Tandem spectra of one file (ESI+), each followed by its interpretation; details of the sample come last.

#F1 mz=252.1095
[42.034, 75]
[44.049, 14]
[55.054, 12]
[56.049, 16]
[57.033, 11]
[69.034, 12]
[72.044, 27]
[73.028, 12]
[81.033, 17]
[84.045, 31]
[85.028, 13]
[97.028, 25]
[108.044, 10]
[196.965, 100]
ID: C9H18NO7+; most likely C9H17NO7 as [M+H]+. No structure assigned. Retention time: 17.9 min.
Peaks:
42.034 = C2H4N+
44.049 = C2H6N+
55.054 = C4H7+
56.049 = C3H6N+
57.033 = C3H5O+
69.034 = C4H5O+
72.044 = C3H6NO+
73.028 = C3H5O2+
81.033 = C5H5O+
84.045 = C4H6NO+
85.028 = C4H5O2+
97.028 = C5H5O2+
108.044 = C6H6NO+

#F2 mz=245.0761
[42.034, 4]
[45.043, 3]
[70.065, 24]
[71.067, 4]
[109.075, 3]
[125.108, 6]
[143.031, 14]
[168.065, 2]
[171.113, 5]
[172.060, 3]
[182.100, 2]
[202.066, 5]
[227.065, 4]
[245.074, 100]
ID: Low-mass fragments fit 70.065 C4H8N+, 42.034 C2H4N+. Retention time: 18.0 min.

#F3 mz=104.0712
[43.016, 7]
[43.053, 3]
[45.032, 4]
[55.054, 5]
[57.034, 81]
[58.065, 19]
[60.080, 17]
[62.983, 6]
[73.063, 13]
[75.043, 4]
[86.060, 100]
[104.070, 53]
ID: [M+H]+ of C4H9NO2; a weak lead is 3-aminoisobutanoic acid, CC(CN)C(=O)O or something close to it. Retention time: 18.2 min.
Peaks:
57.034 = C3H5O+ loss of CH5NO
58.065 = C3H8N+ loss of CH2O2
60.080 = C3H10N+ loss of CO2
86.060 = C4H8NO+ loss of H2O
104.070 = precursor
Chance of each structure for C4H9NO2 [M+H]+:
0.39 3-aminoisobutanoic acid, CC(CN)C(=O)O
0.61 other

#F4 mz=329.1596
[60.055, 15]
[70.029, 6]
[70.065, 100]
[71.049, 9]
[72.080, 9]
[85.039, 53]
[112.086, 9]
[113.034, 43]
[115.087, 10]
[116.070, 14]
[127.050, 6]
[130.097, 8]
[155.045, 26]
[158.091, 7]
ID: C12H21N6O5+; most likely C12H20N6O5 as [M+H]+. No structure assigned. This scan alone may not settle the call. Retention time: 18.5 min.
Peaks:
70.029 = C3H4NO+
70.065 = C4H8N+
71.049 = C4H7O+
85.039 = C3H5N2O+
112.086 = C5H10N3+
113.034 = C4H5N2O2+
115.087 = C5H11N2O+
116.070 = C5H10NO2+
127.050 = C5H7N2O2+
130.097 = C5H12N3O+
155.045 = C6H7N2O3+

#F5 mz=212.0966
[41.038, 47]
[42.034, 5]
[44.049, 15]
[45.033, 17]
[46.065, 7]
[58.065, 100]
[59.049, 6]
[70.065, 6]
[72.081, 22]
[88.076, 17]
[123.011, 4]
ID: Likely C[N+](C)(CCO)CCCS(=O)(=O)[O-] (C7H18NO4S, [M]+). Class: Organic sulfonic acids and derivatives. Retention time: 18.6 min.
Peaks:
41.038 = C3H5+
42.034 = C2H4N+
44.049 = C2H6N+
45.033 = C2H5O+
46.065 = C2H8N+
58.065 = C3H8N+ dimethyliminium
59.049 = C3H7O+
70.065 = C4H8N+
72.081 = C4H10N+
88.076 = C4H10NO+
Chance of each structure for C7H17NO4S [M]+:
0.81 C[N+](C)(CCO)CCCS(=O)(=O)[O-]
0.19 other

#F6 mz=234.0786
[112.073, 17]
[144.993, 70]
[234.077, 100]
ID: C7H17NNaO4S+; most likely C7H17NO4S as [M+Na]+. No structure assigned. Class: Organic sulfonic acids and derivatives. Retention time: 18.7 min.
Peaks:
112.073 = C4H11NNaO+
144.993 = C3H6NaO3S+ loss of C4H11NO
234.077 = precursor
Chance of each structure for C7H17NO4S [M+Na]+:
0.22 C[N+](C)(CCO)CCCS(=O)(=O)[O-]
0.78 other

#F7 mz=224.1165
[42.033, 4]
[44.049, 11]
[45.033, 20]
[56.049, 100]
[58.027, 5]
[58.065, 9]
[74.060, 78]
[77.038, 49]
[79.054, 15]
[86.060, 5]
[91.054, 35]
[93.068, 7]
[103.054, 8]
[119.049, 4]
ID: Low-mass fragments fit 103.054 C8H7+, 91.054 C7H7+, 86.060 C4H8NO+, 79.054 C6H7+, 77.038 C6H5+, 74.060 C3H8NO+, 58.065 C3H8N+, 56.049 C3H6N+, 45.033 C2H5O+, 44.049 C2H6N+. Retention time: 18.8 min.

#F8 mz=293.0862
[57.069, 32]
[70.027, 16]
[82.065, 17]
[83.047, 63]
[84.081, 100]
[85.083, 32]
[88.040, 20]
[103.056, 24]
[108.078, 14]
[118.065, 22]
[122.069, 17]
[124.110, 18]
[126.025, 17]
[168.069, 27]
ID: Low-mass fragments fit 82.065 C5H8N+. Retention time: 18.9 min.

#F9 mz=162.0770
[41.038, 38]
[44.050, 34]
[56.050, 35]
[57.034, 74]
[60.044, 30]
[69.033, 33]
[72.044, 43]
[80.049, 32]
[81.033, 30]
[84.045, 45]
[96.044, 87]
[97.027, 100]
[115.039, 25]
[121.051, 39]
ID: Ion formula C6H12NO4+; adduct and structure open. Retention time: 19.1 min.
Peaks:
41.038 = C3H5+
44.050 = C2H6N+
56.050 = C3H6N+
57.034 = C3H5O+
60.044 = C2H6NO+
69.033 = C4H5O+ loss of C2H7NO3
72.044 = C3H6NO+ loss of C3H6O3
80.049 = C5H6N+ loss of CH6O4
81.033 = C5H5O+ loss of CH7NO3
84.045 = C4H6NO+ loss of C2H6O3
96.044 = C5H6NO+ loss of CH6O3
115.039 = C5H7O3+ loss of CH5NO
Chance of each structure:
0.16 Glucosamine, NC1C(O)OC(CO)C(O)C1O as [M+H-H2O]+
0.03 2-amino-3,4,5,6-tetrahydroxyhexanal, NC(C=O)C(O)C(O)C(O)CO as [M+H-H2O]+
0.03 3-amino-3-deoxy-glucopyranose, NC1C(O)C(O)OC(CO)C1O as [M+H-H2O]+
0.03 NC1C(O)OC(CO)C2OC12 as [M+H]+
0.75 other

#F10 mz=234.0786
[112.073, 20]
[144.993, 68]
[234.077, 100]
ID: C7H17NNaO4S+; most likely C7H17NO4S as [M+Na]+. No structure assigned. Class: Organic sulfonic acids and derivatives. Retention time: 19.5 min.
Peaks:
112.073 = C4H11NNaO+
144.993 = C3H6NaO3S+ loss of C4H11NO
234.077 = precursor
Chance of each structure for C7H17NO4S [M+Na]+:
0.50 C[N+](C)(CCO)CCCS(=O)(=O)[O-]
0.50 other

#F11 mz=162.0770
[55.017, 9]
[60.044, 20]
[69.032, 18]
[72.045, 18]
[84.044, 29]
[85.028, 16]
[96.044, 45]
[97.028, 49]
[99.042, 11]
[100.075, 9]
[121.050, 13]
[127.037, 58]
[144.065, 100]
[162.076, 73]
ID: [M+H-H2O]+ of C6H13NO5; a weak lead is Glucosamine, NC1C(O)OC(CO)C(O)C1O or something close to it. Retention time: 19.6 min.
Peaks:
60.044 = C2H6NO+
72.045 = C3H6NO+ loss of C3H6O3
84.044 = C4H6NO+ loss of C2H6O3
85.028 = C4H5O2+ loss of C2H7NO2
96.044 = C5H6NO+ loss of CH6O3
97.028 = C5H5O2+ loss of CH7NO2
100.075 = C5H10NO+ loss of CH2O3
121.050 = C4H9O4+ loss of C2H3N
144.065 = C6H10NO3+ loss of H2O
162.076 = precursor
Chance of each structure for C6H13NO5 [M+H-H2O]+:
0.17 Glucosamine, NC1C(O)OC(CO)C(O)C1O
0.15 1-amino-3,4,5,6-tetrahydroxyhexan-2-one, NCC(=O)C(O)C(O)C(O)CO
0.09 3-amino-3-deoxy-glucopyranose, NC1C(O)C(O)OC(CO)C1O
0.06 2-amino-3,4,5,6-tetrahydroxyhexanal, NC(C=O)C(O)C(O)C(O)CO
0.04 4-amino-2-(hydroxymethyl)oxane-2,3,5-triol, NC1C(O)COC(O)(CO)C1O
0.49 other

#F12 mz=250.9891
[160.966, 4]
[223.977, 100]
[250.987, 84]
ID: Reads as inorganic or metal-containing ion. Retention time: 19.8 min.

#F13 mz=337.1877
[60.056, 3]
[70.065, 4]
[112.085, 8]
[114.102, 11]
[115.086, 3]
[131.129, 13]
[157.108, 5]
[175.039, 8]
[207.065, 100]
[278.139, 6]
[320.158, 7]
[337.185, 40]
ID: Likely Sinapoylagmatine, COc1cc(C=CC(=O)NCCCCN=C(N)N)cc(OC)c1O (C16H24N4O4, [M+H]+). Retention time: 20.0 min.
Peaks:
114.102 = C5H12N3+ from *CCCCN=C(N)N
131.129 = C5H15N4+ from *NCCCCN=C(N)N
157.108 = C6H13N4O+ from *C(=O)NCCCCN=C(N)N
175.039 = C10H7O3+
207.065 = C11H11O4+ from *C(=O)C=Cc1cc(OC)c(O)c(OC)c1
278.139 = C15H20NO4+ from *CCCCNC(=O)C=Cc1cc(OC)c(O)c(OC)c1
337.185 = precursor
Chance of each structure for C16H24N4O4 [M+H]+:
0.79 Sinapoylagmatine, COc1cc(C=CC(=O)NCCCCN=C(N)N)cc(OC)c1O
0.21 other

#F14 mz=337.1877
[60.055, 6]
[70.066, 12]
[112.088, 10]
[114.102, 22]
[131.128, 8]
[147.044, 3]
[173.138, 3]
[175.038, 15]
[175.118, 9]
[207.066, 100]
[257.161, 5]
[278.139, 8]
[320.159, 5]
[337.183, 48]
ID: Likely Sinapoylagmatine, COc1cc(C=CC(=O)NCCCCN=C(N)N)cc(OC)c1O (C16H24N4O4, [M+H]+). Retention time: 20.5 min.
Peaks:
70.066 = C4H8N+
112.088 = C5H10N3+
114.102 = C5H12N3+ from *CCCCN=C(N)N
131.128 = C5H15N4+ from *NCCCCN=C(N)N
175.038 = C8H5N3O2+•
207.066 = C11H11O4+ from *C(=O)C=Cc1cc(OC)c(O)c(OC)c1
257.161 = C11H21N4O3+ loss of C5H4O
278.139 = C15H20NO4+ from *CCCCNC(=O)C=Cc1cc(OC)c(O)c(OC)c1
337.183 = precursor
Chance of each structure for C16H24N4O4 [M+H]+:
0.79 Sinapoylagmatine, COc1cc(C=CC(=O)NCCCCN=C(N)N)cc(OC)c1O
0.21 other

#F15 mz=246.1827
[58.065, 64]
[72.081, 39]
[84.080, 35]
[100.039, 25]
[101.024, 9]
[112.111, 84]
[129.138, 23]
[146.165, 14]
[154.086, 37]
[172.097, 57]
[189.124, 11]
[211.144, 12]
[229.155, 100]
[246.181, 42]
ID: Likely N8-succinylspermidine, NCCCNCCCCNC(=O)CCC(=O)O (C11H23N3O3, [M+H]+). Class: Carboxylic acids and derivatives. Retention time: 20.5 min.
Peaks:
58.065 = C3H8N+
72.081 = C4H10N+
84.080 = C5H10N+
100.039 = C4H6NO2+
101.024 = C4H5O3+ from *C(=O)CCC(=O)O
112.111 = C7H14N+
129.138 = C7H17N2+ from *CCCCNCCCN
146.165 = C7H20N3+ from *NCCCCNCCCN
154.086 = C8H12NO2+ loss of C3H12N2O
172.097 = C8H14NO3+ from *CCCCNC(=O)CCC(=O)O
189.124 = C8H17N2O3+ from *NCCCCNC(=O)CCC(=O)O
211.144 = C11H19N2O2+ loss of H2O + NH3
229.155 = C11H21N2O3+ loss of NH3
246.181 = precursor
Chance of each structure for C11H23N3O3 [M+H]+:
0.76 N8-succinylspermidine, NCCCNCCCCNC(=O)CCC(=O)O
0.24 other

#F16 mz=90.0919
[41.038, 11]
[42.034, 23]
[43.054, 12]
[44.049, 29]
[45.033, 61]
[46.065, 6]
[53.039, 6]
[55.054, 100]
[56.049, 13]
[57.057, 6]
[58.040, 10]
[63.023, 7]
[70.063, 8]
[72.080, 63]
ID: [M+H]+ of C4H11NO; best candidate, uncertain: Dimethylethanolamine, CN(C)CCO. Retention time: 21.0 min.
Peaks:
41.038 = C3H5+ loss of CH7NO
42.034 = C2H4N+ loss of C2H8O
43.054 = C3H7+ loss of CH5NO
44.049 = C2H6N+ loss of C2H6O
45.033 = C2H5O+ loss of C2H7N
46.065 = C2H8N+ loss of C2H4O
55.054 = C4H7+ loss of H2O + NH3
56.049 = C3H6N+ loss of CH6O
72.080 = C4H10N+ loss of H2O
Chance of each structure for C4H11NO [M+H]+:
0.57 Dimethylethanolamine, CN(C)CCO
0.15 3-aminobutan-2-ol, CC(N)C(C)O
0.28 other

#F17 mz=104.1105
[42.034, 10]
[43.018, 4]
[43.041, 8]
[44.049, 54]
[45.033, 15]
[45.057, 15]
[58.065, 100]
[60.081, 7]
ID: Not annotated. Retention time: 21.7 min.

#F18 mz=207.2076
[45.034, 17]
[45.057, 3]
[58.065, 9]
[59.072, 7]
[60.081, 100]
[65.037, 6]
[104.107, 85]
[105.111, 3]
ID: Ion formula probably C10H27N2O2+. Retention time: 21.9 min.
Peaks:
45.034 = C2H5O+
58.065 = C3H8N+
60.081 = C3H10N+
104.107 = C5H14NO+

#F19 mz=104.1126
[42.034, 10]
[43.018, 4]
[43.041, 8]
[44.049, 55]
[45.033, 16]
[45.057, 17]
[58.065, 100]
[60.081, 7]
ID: No annotation. Retention time: 22.0 min.

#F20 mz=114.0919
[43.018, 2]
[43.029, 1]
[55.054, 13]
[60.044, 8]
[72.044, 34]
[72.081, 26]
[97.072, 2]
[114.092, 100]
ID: C6H12NO+; most likely C6H11NO as [M+H]+. No structure assigned. Retention time: 22.4 min.
Peaks:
43.018 = C2H3O+ loss of C4H9N
55.054 = C4H7+ loss of C2H5NO
60.044 = C2H6NO+ loss of C4H6
72.044 = C3H6NO+ loss of C3H6
72.081 = C4H10N+ loss of C2H2O
114.092 = precursor
Chance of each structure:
0.06 N-acetylpyrrolidine, CC(=O)N1CCCC1 as [M+H]+
0.04 N-(4-hydroxybutyl)acetamide, CC(=O)NCCCCO as [M+H-H2O]+
0.90 other

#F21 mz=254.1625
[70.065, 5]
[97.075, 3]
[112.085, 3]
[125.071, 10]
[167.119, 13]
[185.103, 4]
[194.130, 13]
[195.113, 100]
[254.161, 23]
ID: [M+H]+ of C11H19N5O2; a weak lead is Verpacamide A, NC(N)=NCCCC1NC(=O)C2CCCN2C1=O or something close to it. Class: Carboxylic acids and derivatives. Retention time: 24.8 min.
Peaks:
70.065 = C4H8N+
125.071 = C6H9N2O+
194.130 = C10H16N3O+ loss of CH4N2O
195.113 = C10H15N2O2+ loss of CH5N3
254.161 = precursor
Chance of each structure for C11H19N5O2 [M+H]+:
0.59 Verpacamide A, NC(N)=NCCCC1NC(=O)C2CCCN2C1=O
0.41 other

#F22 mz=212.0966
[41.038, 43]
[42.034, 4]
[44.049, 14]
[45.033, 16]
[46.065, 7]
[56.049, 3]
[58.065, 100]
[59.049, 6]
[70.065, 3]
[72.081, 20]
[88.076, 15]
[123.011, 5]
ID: Likely C[N+](C)(CCO)CCCS(=O)(=O)[O-] (C7H18NO4S, [M]+). Class: Organic sulfonic acids and derivatives. Retention time: 26.4 min.
Peaks:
41.038 = C3H5+
42.034 = C2H4N+
44.049 = C2H6N+
45.033 = C2H5O+
46.065 = C2H8N+
58.065 = C3H8N+ dimethyliminium
59.049 = C3H7O+
72.081 = C4H10N+
88.076 = C4H10NO+
123.011 = C3H7O3S+ loss of C4H11NO
Chance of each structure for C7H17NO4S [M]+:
0.81 C[N+](C)(CCO)CCCS(=O)(=O)[O-]
0.19 other

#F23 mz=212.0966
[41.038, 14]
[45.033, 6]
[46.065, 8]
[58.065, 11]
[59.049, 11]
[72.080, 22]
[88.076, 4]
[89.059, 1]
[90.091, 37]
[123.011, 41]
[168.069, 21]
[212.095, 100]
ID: Ion formula C7H18NO4S+; adduct and structure open. Class: Organic sulfonic acids and derivatives. Retention time: 31.0 min.
Peaks:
41.038 = C3H5+
45.033 = C2H5O+
46.065 = C2H8N+
58.065 = C3H8N+
59.049 = C3H7O+
72.080 = C4H10N+
88.076 = C4H10NO+
90.091 = C4H12NO+
123.011 = C3H7O3S+ loss of C4H11NO
168.069 = C5H14NO3S+ loss of C2H4O
212.095 = precursor
Chance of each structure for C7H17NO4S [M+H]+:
0.30 C[N+](C)(CCO)CCCS(=O)(=O)[O-]
0.70 other

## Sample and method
Organism or sample type: Mus musculus
MS platform: Agilent 6545 series quadrupole
This injection: mouse group: B; strain: C57BL/6; material: feces; time: day 14
Project: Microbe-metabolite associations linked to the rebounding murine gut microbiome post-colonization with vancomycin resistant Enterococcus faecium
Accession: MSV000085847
